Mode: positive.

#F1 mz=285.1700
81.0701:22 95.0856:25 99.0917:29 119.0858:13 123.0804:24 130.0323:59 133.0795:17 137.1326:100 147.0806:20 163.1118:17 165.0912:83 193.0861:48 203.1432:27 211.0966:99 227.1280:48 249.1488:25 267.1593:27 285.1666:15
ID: Ion C15H25O5+, likely [M+H]+ of C15H24O5; structure open. Retention 366 s.
Peak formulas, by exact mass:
- m/z 81.0701 C6H9+
- m/z 95.0856 C7H11+
- m/z 119.0858 C9H11+
- m/z 123.0804 C8H11O+
- m/z 137.1326 C10H17+
- m/z 147.0806 C10H11O+
- m/z 163.1118 C11H15O+
- m/z 165.0912 C10H13O2+
- m/z 203.1432 C14H19O+ (loss of CH6O4)
- m/z 211.0966 C11H15O4+ (loss of C4H10O)
- m/z 227.1280 C12H19O4+ (loss of C3H6O)
- m/z 249.1488 C15H21O3+ (loss of 2 H2O)
- m/z 267.1593 C15H23O4+ (loss of H2O)
- m/z 285.1666 C15H25O5+ (precursor)

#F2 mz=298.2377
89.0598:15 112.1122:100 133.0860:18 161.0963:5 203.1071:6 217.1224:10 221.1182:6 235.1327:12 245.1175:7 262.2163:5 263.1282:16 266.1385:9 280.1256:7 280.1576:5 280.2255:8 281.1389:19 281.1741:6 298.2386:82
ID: Tentative composition C17H32NO3+. Retention 366 s.
Peak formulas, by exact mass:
- m/z 112.1122 C7H14N+
- m/z 161.0963 C11H13O+
- m/z 262.2163 C17H28NO+ (loss of 2 H2O)
- m/z 298.2386 C17H32NO3+ (precursor)

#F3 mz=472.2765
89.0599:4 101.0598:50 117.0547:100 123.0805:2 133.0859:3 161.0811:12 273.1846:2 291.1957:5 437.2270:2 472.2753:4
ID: Tentative composition C20H42NO11+. This scan alone may not settle the call. Retention 367 s.
Peak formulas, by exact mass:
- m/z 89.0599 C4H9O2+
- m/z 101.0598 C5H9O2+
- m/z 117.0547 C5H9O3+
- m/z 161.0811 C7H13O4+
- m/z 291.1957 C18H27O3+
- m/z 472.2753 C20H42NO11+ (precursor)

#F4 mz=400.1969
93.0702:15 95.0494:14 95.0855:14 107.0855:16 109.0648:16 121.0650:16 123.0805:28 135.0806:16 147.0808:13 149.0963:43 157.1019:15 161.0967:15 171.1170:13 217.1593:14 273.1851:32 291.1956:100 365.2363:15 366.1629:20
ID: Tentative composition C19H30NO8+. Retention 368 s.
Peak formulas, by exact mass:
- m/z 93.0702 C7H9+
- m/z 95.0494 C6H7O+
- m/z 95.0855 C7H11+
- m/z 107.0855 C8H11+
- m/z 109.0648 C7H9O+
- m/z 121.0650 C8H9O+
- m/z 123.0805 C8H11O+
- m/z 135.0806 C9H11O+
- m/z 147.0808 C10H11O+
- m/z 149.0963 C10H13O+
- m/z 157.1019 C12H13+
- m/z 161.0967 C11H13O+
- m/z 171.1170 C13H15+
- m/z 217.1593 C15H21O+
- m/z 273.1851 C18H25O2+
- m/z 291.1956 C18H27O3+

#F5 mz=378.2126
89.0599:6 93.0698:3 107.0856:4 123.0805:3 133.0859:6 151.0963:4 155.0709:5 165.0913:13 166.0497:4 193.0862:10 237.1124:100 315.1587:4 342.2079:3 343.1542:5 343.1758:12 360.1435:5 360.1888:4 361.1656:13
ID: Ion C17H32NO8+, likely [M+NH4]+ of C17H28O8; structure open. Much of the strong signal is not assigned to this ion. Retention 368 s.

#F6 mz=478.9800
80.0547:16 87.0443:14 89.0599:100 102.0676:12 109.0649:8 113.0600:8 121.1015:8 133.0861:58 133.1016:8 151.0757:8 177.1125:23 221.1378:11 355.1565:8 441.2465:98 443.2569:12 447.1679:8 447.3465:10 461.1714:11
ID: Fragments with one fitting formula: 151.0757 C9H11O2+, 133.1016 C10H13+, 133.0861 C6H13O3+, 121.1015 C9H13+, 113.0600 C6H9O2+, 109.0649 C7H9O+, 89.0599 C4H9O2+, 87.0443 C4H7O2+. Possible markers: 133.0861 (polyethylene glycol unit), 89.0599 (polyethylene glycol unit). No confident formula. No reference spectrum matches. Retention 369 s.

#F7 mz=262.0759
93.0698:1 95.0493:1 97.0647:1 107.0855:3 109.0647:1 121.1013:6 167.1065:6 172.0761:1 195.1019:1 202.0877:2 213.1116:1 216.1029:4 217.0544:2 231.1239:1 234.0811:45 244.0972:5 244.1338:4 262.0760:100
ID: Likely metal adduct ion. Retention 370 s.

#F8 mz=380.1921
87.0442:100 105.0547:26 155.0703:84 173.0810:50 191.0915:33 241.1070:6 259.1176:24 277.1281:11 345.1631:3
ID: Likely CC(O)CC(=O)OC(C)CC(=O)OC(C)CC(=O)OC(C)CC(=O)O (C16H26O9, [M+NH4]+). Class: Carboxylic acids and derivatives. Retention 371 s.
Structure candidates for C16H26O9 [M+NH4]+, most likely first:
- CC(O)CC(=O)OC(C)CC(=O)OC(C)CC(=O)OC(C)CC(=O)O 0.71
- other 0.29
Peak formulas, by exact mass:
- m/z 87.0442 C4H7O2+
- m/z 105.0547 C4H9O3+
- m/z 155.0703 C8H11O3+
- m/z 173.0810 C8H13O4+
- m/z 191.0915 C8H15O5+
- m/z 259.1176 C12H19O6+
- m/z 277.1281 C12H21O7+

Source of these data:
Source given for the study: environmental samples
Acquired on: Q Exactive
Sample: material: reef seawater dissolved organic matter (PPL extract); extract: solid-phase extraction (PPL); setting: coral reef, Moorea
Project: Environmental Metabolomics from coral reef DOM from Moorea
